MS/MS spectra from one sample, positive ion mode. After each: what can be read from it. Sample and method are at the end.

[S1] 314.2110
major, over 20%: 215.1669 [C15H21N+•] 314.2113 [C20H28NO2+ (precursor)]. moderate, 5 to 20%: 200.1434 [C14H18N+] 251.1278 279.1227 282.0963 282.1329 297.1339. minor, up to 5%: 167.1066 [C10H15O2+] 194.0810 208.0965 209.1177 214.1594 [C15H20N+] 222.0757 222.1122 236.0900 254.1013 296.1500.
Annotation: Best ion formula, uncertain: C20H28NO2+. Eluted at 4.6 min.

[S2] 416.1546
major, over 20%: 186.1275 [C13H16N+] 220.9218 226.1587 [C16H20N+] 275.1283 [C16H19O4+] 321.0968 [C16H17O7+] 321.1336 [C17H21O6+] 335.1130 [C17H19O7+] 335.1493 349.1279 353.1232 [C17H21O8+] 363.1439 367.1390 375.1075 375.1436 381.1186 [C18H21O9+] 381.1541 399.1285 [C18H23O10+] 399.1626.
Annotation: Best ion formula, uncertain: C18H26NO10+. Eluted at 4.6 min.

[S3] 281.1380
major, over 20%: 147.0806 [C10H11O+] 161.0595 [C10H9O2+] 161.0961 [C11H13O+] 175.0754 [C11H11O2+] 175.1117 [C12H15O+] 189.0907 [C12H13O2+] 193.0861 [C11H13O3+] 203.0704 [C12H11O3+] 203.1066 [C13H15O2+] 207.1014 [C12H15O3+] 217.1221 [C14H17O2+] 221.0814 [C12H13O4+] 221.1174 [C13H17O3+] 235.0965 [C13H15O4+] 235.1330 [C14H19O3+] 263.0910 263.1269 281.1373 [C15H21O5+ (precursor)].
Annotation: C15H21O5+; most likely C15H20O5 as [M+H]+. No structure assigned. Eluted at 4.7 min.
Possible structures for C15H20O5 [M+H]+ (probability): C=C1C(=O)OC2C1CCC(C)C1(CCC(=O)O1)C2(C)O (0.32); Artemisitene, C=C1C(=O)OC2OC3(C)CCC4C(C)CCC1C24OO3 (0.05); other (0.63)

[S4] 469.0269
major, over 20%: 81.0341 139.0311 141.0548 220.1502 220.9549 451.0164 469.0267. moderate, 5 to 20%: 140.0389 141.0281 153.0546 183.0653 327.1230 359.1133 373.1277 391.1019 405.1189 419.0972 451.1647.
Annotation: Mass differences fit H2O to 451.0164. Low-mass fragments fit 153.0546 C8H9O3+, 141.0548 C7H9O3+, 81.0341 C5H5O+. Eluted at 4.7 min.

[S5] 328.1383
major, over 20%: 236.0910 268.1178 [C13H18NO5+] 296.1129 [C14H18NO6+] 310.1276 311.1122 [C15H19O7+] 328.1387 [C15H22NO7+ (precursor)]. moderate, 5 to 20%: 194.0811 [C10H12NO3+] 208.0968 [C11H14NO3+] 222.0761 [C11H12NO4+] 222.1122 [C12H16NO3+] 250.1066 254.1024 [C12H16NO5+] 264.0869 [C13H14NO5+] 278.1018 282.1332 [C14H20NO5+] 293.1017 [C15H17O6+] 293.1385 311.1487.
Annotation: Best ion formula, uncertain: C15H22NO7+. Eluted at 4.7 min.

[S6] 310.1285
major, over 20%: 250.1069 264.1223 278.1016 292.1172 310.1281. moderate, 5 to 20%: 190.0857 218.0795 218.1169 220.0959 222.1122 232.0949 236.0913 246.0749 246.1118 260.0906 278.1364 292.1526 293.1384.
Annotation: C15H20NO6+; most likely C15H19NO6 as [M+H]+. No structure assigned. Eluted at 4.7 min.

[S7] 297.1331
major, over 20%: 177.0909 [C11H13O2+] 191.0705 [C11H11O3+] 191.1066 [C12H15O2+] 205.0859 [C12H13O3+] 205.0973 218.0763 219.0655 [C12H11O4+] 219.1015 [C13H15O3+] 233.1172 [C14H17O3+] 237.0756 [C12H13O5+] 237.1119 [C13H17O4+] 251.1277 [C14H19O4+] 265.1190 279.1219 297.1317 [C15H21O6+ (precursor)]. moderate, 5 to 20%: 149.0964 [C10H13O+] 223.0964 [C12H15O4+] 261.1118 [C15H17O4+].
Annotation: C15H21O6+; most likely C15H20O6 as [M+H]+. No structure assigned. Eluted at 4.7 min.

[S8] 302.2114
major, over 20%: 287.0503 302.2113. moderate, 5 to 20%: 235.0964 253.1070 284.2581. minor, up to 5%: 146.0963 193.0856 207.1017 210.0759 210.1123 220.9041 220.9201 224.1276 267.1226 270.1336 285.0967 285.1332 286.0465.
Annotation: Best ion formula, uncertain: C19H28NO2+. This ion alone may not settle the call. Eluted at 4.8 min.

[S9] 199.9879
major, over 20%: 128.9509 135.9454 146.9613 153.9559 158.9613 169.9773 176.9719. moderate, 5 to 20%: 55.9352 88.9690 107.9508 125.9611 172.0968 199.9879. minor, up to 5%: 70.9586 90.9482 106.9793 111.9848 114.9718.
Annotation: Likely inorganic or metal-containing ion. Eluted at 4.8 min.

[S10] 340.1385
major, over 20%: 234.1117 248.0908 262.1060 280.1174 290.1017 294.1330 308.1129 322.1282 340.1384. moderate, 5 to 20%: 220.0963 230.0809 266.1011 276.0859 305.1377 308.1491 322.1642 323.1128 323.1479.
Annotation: C16H22NO7+; most likely C16H21NO7 as [M+H]+. No structure assigned. Eluted at 4.8 min.

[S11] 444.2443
major, over 20%: 117.0549 [C5H9O3+]. moderate, 5 to 20%: 59.0499 [C3H7O+] 161.0808 [C7H13O4+] 349.1282 391.1379 409.1485 444.2420 [C18H38NO11+ (precursor)]. minor, up to 5%: 271.0966 331.1172 363.1067 363.1439 377.1230 381.1175 381.1531 395.1339 409.1120 409.1836 427.1581.
Annotation: [M+NH4]+ of C18H34O11; a weak lead is COC(=O)COCCOCCOCCOCCOCCOCCOCC(=O)OC or something close to it. Eluted at 4.8 min.
Possible structures for C18H34O11 [M+NH4]+ (probability): COC(=O)COCCOCCOCCOCCOCCOCCOCC(=O)OC (0.34); O=C(O)CCOCCOCCOCCOCCOCCOCCOCCC(=O)O (0.04); other (0.62)

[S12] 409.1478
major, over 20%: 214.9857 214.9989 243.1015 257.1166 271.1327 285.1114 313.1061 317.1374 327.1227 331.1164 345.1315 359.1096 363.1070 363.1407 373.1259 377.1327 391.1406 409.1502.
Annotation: Ion formula C20H25O9+; adduct and structure open. This scan alone may not settle the call. Eluted at 4.9 min.

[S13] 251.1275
major, over 20%: 191.0703 233.1169 251.1264. moderate, 5 to 20%: 59.0499 119.0858 145.0649 149.0596 149.0961 163.0754 163.1103 173.0598 173.0963 177.0910 191.1066 205.0860 205.1222 219.0656 233.0807.
Annotation: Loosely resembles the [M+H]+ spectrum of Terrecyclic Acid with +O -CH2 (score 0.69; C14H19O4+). Candidate ion formulas, none certain: C14H19O4+ (72% of fragment height). If right, neutral C14H18O4, [M+H]+. Under C14H19O4+: fragments: 233.1169 C14H17O3+, 205.1222 C13H17O2+, 205.0860 C12H13O3+, 191.1066 C12H15O2+, 191.0703 C11H11O3+, 177.0910 C11H13O2+, 173.0963 C12H13O+, 173.0598 C11H9O2+, 163.0754 C10H11O2+, 149.0961 C10H13O+, 149.0596 C9H9O2+, 145.0649 C10H9O+, 119.0858 C9H11+, 59.0499 C3H7O+. Mass differences fit H2O to 233.1169, CH2O2 to 205.1222, C2H6O to 205.0860, C2H4O2 to 191.1066. Eluted at 5.0 min.

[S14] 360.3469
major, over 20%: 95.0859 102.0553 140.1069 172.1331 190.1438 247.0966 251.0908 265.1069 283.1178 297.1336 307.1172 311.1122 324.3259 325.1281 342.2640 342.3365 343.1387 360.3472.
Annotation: Best ion formula, uncertain: C21H46NO3+. Eluted at 5.0 min.

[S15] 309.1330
major, over 20%: 59.0499 [C3H7O+] 117.0912 [C6H13O2+]. moderate, 5 to 20%: 57.0342 [C3H5O+] 161.0963 [C11H13O+] 175.0753 [C11H11O2+] 175.1329 189.0909 [C12H13O2+] 203.1066 [C13H15O2+] 217.0860 [C13H13O3+] 217.1225 [C14H17O2+] 231.1013 [C14H15O3+] 235.1081 245.1172 [C15H17O3+] 249.1120 [C14H17O4+] 259.0963 [C15H15O4+] 263.1276 [C15H19O4+] 277.1068 [C15H17O5+] 291.1209.
Annotation: C16H21O6+; most likely C16H20O6 as [M+H]+. No structure assigned. Eluted at 5.0 min.

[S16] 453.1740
major, over 20%: 220.9246 257.1177 [C16H17O3+] 311.1270 315.1219 343.1176 [C19H19O6+] 357.1335 [C20H21O6+] 361.1264 375.1054 375.1421 389.1222 389.1577 403.1409 407.1344 [C20H23O9+] 417.1550 [C22H25O8+] 421.1148 435.1295 435.1664 [C22H27O9+] 453.1740 [C22H29O10+ (precursor)].
Annotation: C22H29O10+; most likely C22H28O10 as [M+H]+. No structure assigned. This scan alone may not settle the call. Eluted at 5.0 min.

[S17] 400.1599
major, over 20%: 86.0970 133.1012 [C10H13+] 146.1174 305.1013 319.1180 [C17H19O6+] 337.1285 [C17H21O7+] 340.1198 365.1226 365.1601 368.1337 [C17H22NO8+] 382.1491 383.1335 [C18H23O9+] 383.1695. moderate, 5 to 20%: 319.1540 333.0970 [C17H17O7+] 333.1334 337.1651 350.1254.
Annotation: Best ion formula, uncertain: C18H26NO9+. Eluted at 5.1 min.

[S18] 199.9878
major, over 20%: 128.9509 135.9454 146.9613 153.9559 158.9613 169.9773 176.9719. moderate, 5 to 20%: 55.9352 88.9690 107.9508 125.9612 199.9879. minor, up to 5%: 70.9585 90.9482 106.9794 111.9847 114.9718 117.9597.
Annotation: Likely inorganic or metal-containing ion. Eluted at 5.1 min.

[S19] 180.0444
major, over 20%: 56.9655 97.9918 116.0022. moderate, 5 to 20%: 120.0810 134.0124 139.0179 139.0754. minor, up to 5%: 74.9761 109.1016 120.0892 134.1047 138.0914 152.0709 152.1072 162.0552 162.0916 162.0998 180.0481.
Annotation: Reads as calcium adduct ion (CaC6H10N3O+). Eluted at 5.2 min.

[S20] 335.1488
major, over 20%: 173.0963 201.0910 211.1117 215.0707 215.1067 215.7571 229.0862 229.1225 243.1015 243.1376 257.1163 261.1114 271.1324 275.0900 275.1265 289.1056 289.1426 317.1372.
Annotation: Mass differences fit CH2O2 + H2O to 271.1324, C6H10O5 to 173.0963. Eluted at 5.2 min.

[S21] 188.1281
major, over 20%: 107.0859 [C8H11+] 125.0962 [C8H13O+] 170.1175 [C9H16NO2+]. moderate, 5 to 20%: 83.0861 [C6H11+] 97.1016 [C7H13+] 124.1122 [C8H14N+] 135.0805 [C9H11O+] 142.1227 [C8H16NO+] 152.1070 [C9H14NO+] 153.0910 [C9H13O2+]. minor, up to 5%: 55.0550 67.0549 79.0548 90.0555 93.0704 109.1015 171.1015.
Annotation: [M+H]+ of C9H17NO3; best candidate, uncertain: 9-amino-9-oxononanoic acid, NC(=O)CCCCCCCC(=O)O. Class: Fatty Acyls. Eluted at 5.2 min.
Possible structures for C9H17NO3 [M+H]+ (probability): 9-amino-9-oxononanoic acid, NC(=O)CCCCCCCC(=O)O (0.53); 8-amino-7-oxononanoic acid, CC(N)C(=O)CCCCCC(=O)O (0.07); 8-amino-2-methyl-8-oxooctanoic acid, CC(CCCCCC(N)=O)C(=O)O (0.05); other (0.35)

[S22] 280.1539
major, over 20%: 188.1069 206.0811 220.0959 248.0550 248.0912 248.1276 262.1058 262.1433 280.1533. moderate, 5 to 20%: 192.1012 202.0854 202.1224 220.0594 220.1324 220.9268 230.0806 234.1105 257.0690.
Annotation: Ion formula C15H22NO4+; adduct and structure open. Eluted at 5.3 min.

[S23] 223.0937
major, over 20%: 163.0753 [C10H11O2+] 205.1223 223.0947 [C10H16NaO4+ (precursor)]. moderate, 5 to 20%: 107.0859 [C8H11+] 121.0651 [C8H9O+] 121.1013 [C9H13+] 123.0806 [C8H11O+] 135.0804 [C9H11O+] 145.1011 149.0598 [C9H9O2+] 149.0961 [C10H13O+] 163.1116 165.0910 [C10H13O2+] 177.0910 177.1274 181.1223 191.0703 205.0860.
Annotation: Best ion formula, uncertain: C10H16NaO4+. Eluted at 5.3 min.

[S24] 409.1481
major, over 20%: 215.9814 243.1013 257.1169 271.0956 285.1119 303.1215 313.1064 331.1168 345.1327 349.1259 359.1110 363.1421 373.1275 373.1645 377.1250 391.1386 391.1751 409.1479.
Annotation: C20H25O9+; most likely C20H24O9 as [M+H]+. No structure assigned. Eluted at 5.3 min.

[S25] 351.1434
major, over 20%: 213.0911 [C14H13O2+] 227.1067 [C15H15O2+] 231.1015 [C14H15O3+] 245.1172 [C15H17O3+] 259.0963 [C15H15O4+] 259.1327 [C16H19O3+] 273.1116 283.1078 287.1275 [C17H19O4+] 291.1203 305.1375 319.0835 333.1316 333.1669 351.1432 [C18H23O7+ (precursor)]. moderate, 5 to 20%: 203.1067 [C13H15O2+] 315.1211 319.1172.
Annotation: C18H23O7+; most likely C18H22O7 as [M+H]+. No structure assigned. Eluted at 5.3 min.

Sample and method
Source given for the study: environmental samples
Sample metadata: material: algae extract 15% in marine DOM; method: laboratory 8; extract: PPL solid-phase extraction
Study: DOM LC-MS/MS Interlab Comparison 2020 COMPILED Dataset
